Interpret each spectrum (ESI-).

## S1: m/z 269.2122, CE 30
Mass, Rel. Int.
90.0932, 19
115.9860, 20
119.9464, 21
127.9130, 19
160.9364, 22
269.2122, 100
Ion formula probably C16H29O3-. This scan alone may not settle the call. Much of the strong signal is not assigned to this ion. It comes off at 843 s.

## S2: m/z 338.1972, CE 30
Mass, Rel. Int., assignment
96.9854, 18, 
127.0400, 21, C6H7O3-
221.1547, 56, C14H21O2-
235.1216, 100, C13H17NO3-•
279.2681, 22, 
281.7596, 22, 
309.3435, 22, 
Ion formula probably C18H28NO5-. It comes off at 844 s.

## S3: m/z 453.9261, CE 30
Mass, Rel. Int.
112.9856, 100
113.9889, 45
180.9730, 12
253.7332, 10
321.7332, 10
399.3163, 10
Likely inorganic or metal-containing ion. It comes off at 842 s.

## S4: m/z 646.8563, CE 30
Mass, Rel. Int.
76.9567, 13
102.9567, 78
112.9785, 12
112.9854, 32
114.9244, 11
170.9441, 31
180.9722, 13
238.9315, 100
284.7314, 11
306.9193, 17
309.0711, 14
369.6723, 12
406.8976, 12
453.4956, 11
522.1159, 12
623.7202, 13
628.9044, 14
Likely inorganic or metal-containing ion. It comes off at 841 s.

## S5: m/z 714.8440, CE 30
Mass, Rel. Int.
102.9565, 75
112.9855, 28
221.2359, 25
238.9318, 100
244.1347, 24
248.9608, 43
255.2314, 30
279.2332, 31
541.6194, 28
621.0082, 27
Reads as salt cluster ion (C10H10O20ClNa10-). This scan alone may not settle the call. It comes off at 843 s.

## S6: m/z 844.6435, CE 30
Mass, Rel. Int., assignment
81.9253, 4, 
83.9341, 3, 
104.0874, 4, 
118.1594, 5, 
137.9987, 5, 
256.7673, 4, 
279.2333, 100, C18H31O2-
409.5050, 5, 
482.7089, 5, 
522.3939, 12, C27H57NO6P-
677.9338, 4, 
A weak lead: PC O-38:2, C46H90NO7P, [M+HCOO]-. This scan alone may not settle the call. It comes off at 844 s.

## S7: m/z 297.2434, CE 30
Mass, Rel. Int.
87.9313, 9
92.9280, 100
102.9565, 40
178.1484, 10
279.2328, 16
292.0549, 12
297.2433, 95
Likely inorganic or metal-containing ion. It comes off at 843 s.

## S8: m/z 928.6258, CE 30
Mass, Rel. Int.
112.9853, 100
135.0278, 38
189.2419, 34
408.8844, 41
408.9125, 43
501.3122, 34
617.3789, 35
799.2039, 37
Ion formula probably C48H92NNaO12P-. Another ion of the same compound would help confirm this. It comes off at 843 s.

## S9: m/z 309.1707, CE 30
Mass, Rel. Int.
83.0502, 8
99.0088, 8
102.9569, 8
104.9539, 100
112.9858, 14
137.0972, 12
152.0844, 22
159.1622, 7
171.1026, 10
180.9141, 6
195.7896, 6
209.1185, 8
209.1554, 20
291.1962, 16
Ion formula probably C17H25O5-. This spectrum alone may not be enough to confirm it. Much of the strong signal is not assigned to this ion. The spectrum may be mixed. It comes off at 842 s.

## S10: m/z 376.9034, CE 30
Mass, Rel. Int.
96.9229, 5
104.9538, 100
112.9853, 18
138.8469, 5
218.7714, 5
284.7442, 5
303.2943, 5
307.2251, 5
Likely inorganic or metal-containing ion. The spectrum may be mixed. It comes off at 844 s.

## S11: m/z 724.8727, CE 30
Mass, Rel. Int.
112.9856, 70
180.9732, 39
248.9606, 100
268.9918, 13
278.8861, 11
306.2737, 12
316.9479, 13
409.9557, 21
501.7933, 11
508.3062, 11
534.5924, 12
Reads as salt cluster ion (C11H7O18F6Na8-). It comes off at 841 s.

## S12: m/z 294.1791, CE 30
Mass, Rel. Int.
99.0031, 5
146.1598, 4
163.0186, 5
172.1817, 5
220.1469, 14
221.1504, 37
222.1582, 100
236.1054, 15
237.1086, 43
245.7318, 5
Ion formula C17H25O4-; adduct and structure open. What was isolated is the M+1 isotope of that ion. It comes off at 842 s.

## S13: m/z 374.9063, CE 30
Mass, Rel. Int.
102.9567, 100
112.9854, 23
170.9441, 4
Reads as salt cluster ion (C5H5O10ClNa5-). It comes off at 844 s.

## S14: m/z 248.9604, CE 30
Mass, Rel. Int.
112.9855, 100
Likely inorganic or metal-containing ion. It comes off at 842 s.

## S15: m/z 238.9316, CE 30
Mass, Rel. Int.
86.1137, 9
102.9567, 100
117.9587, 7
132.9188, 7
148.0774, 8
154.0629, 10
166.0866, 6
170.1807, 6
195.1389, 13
Likely inorganic or metal-containing ion. It comes off at 843 s.

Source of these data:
Organism: Helicoverpa armigera
Acquired on: Thermo Fusion Tribrid Orbitrap
Medium: artificial diet
Method: negative mode
Treatment: artificial diet with rCanPI-7 protease inhibitor
Time: mid response (12-24 h)
Material: whole larvae
Sample: sample source: Mid
Data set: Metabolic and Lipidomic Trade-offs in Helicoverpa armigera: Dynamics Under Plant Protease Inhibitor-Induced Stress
